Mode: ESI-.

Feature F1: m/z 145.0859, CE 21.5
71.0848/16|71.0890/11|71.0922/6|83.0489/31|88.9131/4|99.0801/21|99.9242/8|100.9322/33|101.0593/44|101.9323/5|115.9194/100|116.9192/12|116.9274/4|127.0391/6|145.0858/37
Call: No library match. Formula: undetermined. The spectrum may be mixed. Elutes at 2179 s.

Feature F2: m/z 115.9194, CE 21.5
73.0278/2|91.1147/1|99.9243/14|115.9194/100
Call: Reads as inorganic or metal-containing ion. This scan alone may not settle the call. Confidence 0.78. Elutes at 2180 s.

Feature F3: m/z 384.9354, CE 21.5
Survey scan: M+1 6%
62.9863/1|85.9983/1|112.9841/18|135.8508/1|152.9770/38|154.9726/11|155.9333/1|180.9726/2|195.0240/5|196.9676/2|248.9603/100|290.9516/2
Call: Reads as inorganic or metal-containing ion. Confidence 0.80. Elutes at 2180 s.

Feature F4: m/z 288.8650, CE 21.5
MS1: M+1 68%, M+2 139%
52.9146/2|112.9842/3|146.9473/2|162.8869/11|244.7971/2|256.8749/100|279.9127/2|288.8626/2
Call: Reads as inorganic or metal-containing ion. This scan alone may not settle the call. Confidence 0.78. Elutes at 2180 s.

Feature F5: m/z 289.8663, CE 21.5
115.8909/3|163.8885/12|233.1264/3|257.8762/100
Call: Reads as inorganic or metal-containing ion. Confidence 0.65. Elutes at 2181 s.

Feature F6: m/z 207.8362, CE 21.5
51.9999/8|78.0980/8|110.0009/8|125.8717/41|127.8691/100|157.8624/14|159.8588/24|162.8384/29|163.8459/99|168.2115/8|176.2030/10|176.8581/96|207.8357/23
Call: Reads as inorganic or metal-containing ion. Confidence 0.80. The spectrum may be mixed. Elutes at 2181 s.

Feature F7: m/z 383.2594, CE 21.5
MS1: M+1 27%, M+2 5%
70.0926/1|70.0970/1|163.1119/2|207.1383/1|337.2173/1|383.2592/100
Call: Likely formula C25H36O3 ([M-H]-, ion C25H35O3-). Class: Benzene and substituted derivatives. This scan alone may not settle the call. Confidence 0.93. Elutes at 2182 s.
Peak assignments: 163.1119 C11H15O-; 207.1383 C13H19O2-; 337.2173 C23H29O2-; 383.2592 C25H35O3- precursor
Structure candidates for C25H36O3 [M-H]-, most likely first: Cc1cc(Cc2cc(CCCO)cc(C(C)(C)C)c2O)c(O)c(C(C)(C)C)c1 (in silico): 0.11; none of these: 0.89

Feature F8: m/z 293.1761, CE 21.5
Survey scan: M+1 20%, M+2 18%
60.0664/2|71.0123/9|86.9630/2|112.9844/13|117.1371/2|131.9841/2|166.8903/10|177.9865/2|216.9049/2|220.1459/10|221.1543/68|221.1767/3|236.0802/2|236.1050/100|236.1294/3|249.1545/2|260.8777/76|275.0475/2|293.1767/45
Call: Likely formula C17H26O4 ([M-H]-, ion C17H25O4-). This scan alone may not settle the call. Confidence 0.86. Elutes at 2182 s.
Peak assignments: 220.1459 C14H20O2-•; 221.1543 C14H21O2-; 236.1050 C13H16O4-•; 293.1767 C17H25O4- precursor

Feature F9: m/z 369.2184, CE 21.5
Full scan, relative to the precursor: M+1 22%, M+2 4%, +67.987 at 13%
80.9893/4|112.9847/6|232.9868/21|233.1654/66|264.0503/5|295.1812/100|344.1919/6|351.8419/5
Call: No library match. Formula candidates: C22H29N2O3- (53% of fragment height). The first would be C22H30N2O3 as [M-H]-. If C22H29N2O3-: peaks explained: 295.1812 C19H23N2O-, 233.1654 C14H21N2O-. Elutes at 2183 s.

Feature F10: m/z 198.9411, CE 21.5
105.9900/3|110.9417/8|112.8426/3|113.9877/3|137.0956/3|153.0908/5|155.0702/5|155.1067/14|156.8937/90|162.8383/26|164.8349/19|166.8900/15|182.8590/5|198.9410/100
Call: Reads as inorganic or metal-containing ion. Confidence 0.80. Elutes at 2184 s.

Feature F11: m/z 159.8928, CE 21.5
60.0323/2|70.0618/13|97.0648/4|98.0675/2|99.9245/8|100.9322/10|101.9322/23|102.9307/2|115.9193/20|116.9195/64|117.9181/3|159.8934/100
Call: Reads as inorganic or metal-containing ion. Confidence 0.80. The spectrum may be mixed. Elutes at 2184 s.

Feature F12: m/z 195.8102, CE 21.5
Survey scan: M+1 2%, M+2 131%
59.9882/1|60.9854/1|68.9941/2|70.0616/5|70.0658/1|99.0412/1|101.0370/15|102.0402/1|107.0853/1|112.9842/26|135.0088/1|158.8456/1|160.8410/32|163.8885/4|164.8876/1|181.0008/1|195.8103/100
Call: Reads as inorganic or metal-containing ion. Confidence 0.80. Elutes at 2185 s.

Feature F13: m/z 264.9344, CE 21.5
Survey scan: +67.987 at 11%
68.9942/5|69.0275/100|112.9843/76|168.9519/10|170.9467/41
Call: Reads as inorganic or metal-containing ion. Confidence 0.80. Elutes at 2186 s.

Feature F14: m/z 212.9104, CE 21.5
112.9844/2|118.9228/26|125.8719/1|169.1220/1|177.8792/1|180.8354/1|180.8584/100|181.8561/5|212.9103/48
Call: Reads as inorganic or metal-containing ion. Confidence 0.80. The spectrum may be mixed. Elutes at 2187 s.

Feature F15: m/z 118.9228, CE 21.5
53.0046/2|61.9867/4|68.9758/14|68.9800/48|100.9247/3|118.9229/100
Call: Reads as inorganic or metal-containing ion. Confidence 0.80. The spectrum may be mixed. Elutes at 2187 s.

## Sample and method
Organism or sample type: Solanum lycopersicum
Instrument: Thermo Q Exactive Plus Orbitrap
Strain: Moneymaker
Extract: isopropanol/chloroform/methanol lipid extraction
Treatment: hypoxia (48 h waterlogging)
Material: roots
Method: C30 reversed phase, negative mode
This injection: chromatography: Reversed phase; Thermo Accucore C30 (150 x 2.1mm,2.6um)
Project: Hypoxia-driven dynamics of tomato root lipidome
